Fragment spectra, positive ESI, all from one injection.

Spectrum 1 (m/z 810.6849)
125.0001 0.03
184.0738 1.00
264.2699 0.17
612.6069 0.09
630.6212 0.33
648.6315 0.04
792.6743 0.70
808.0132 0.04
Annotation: Neutral losses: H2O to 792.6743, C6H12O6 to 630.6212. Formula: undetermined. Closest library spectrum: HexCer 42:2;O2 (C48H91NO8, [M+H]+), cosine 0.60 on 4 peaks; too weak to name it. Elutes at 6.8 min.

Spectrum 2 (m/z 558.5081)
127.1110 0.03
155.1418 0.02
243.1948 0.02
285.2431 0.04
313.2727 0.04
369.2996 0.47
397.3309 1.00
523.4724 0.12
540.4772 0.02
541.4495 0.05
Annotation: Ion formula probably C33H68NO5+. Some main peaks are unassigned, so the spectrum may be mixed. Elutes at 6.5 min.

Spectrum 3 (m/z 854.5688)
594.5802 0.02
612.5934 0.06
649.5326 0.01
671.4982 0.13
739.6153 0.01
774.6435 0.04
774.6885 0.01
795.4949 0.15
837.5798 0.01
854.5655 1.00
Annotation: C48H82NNaO8P+; most likely C48H82NO8P as [M+Na]+. No structure assigned. Class: Glycerophospholipids. (p = 0.76). Elutes at 6.3 min.
Peaks:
  594.5802 C38H76NO3+
  612.5934 C38H78NO4+
  795.4949 C45H73NaO8P+
  854.5655 C48H82NNaO8P+ precursor

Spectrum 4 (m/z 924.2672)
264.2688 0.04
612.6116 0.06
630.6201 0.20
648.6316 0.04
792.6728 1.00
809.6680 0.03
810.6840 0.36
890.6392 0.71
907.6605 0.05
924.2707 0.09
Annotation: Reads as siloxane background ion. A better scan would help confirm this. (p = 0.93). Elutes at 6.8 min.

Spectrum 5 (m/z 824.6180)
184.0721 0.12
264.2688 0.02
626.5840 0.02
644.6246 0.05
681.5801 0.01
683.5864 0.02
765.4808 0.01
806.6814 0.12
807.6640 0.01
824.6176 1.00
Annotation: Ion formula probably C47H87NO8P+. (p = 0.79). Elutes at 7.0 min.
Peaks:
  184.0721 C5H15NO4P+
  264.2688 C18H34N+
  824.6176 C47H87NO8P+ precursor

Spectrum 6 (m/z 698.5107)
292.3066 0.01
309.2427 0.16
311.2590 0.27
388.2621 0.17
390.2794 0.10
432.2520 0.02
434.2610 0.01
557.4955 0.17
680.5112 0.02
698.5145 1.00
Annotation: A weak lead: PE O-34:4, C39H72NO7P, [M+H]+. (p = 0.51). Elutes at 6.3 min.
Peaks:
  309.2427 C19H33O3+
  311.2590 C19H35O3+
  388.2621 C20H39NO4P+
  390.2794 C20H41NO4P+
  432.2520 C21H39NO6P+
  557.4955 C37H65O3+
  698.5145 C39H73NO7P+ precursor

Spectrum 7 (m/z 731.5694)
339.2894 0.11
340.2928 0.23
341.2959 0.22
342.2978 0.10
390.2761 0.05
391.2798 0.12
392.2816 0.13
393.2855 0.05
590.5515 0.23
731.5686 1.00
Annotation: Ion formula probably C40H80N2O7P+. (p = 0.84). Elutes at 7.3 min.
Peaks:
  339.2894 C21H39O3+
  390.2761 C20H41NO4P+
  392.2816 C23H38NO4+
  590.5515 C38H72NO3+
  731.5686 C40H80N2O7P+ precursor

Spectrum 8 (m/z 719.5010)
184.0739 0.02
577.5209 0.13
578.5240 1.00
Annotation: Composition C40H73NaO7P+; not identified further. This ion alone may not settle the call. Elutes at 6.9 min.

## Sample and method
Sample origin: Mus musculus
Study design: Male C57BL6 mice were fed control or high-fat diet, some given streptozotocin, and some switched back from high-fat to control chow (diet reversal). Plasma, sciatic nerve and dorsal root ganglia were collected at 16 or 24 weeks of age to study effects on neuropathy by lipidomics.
Material: dorsal root ganglia
Time: 24 weeks of age
Strain: C57BL/6
Treatment: control diet
Data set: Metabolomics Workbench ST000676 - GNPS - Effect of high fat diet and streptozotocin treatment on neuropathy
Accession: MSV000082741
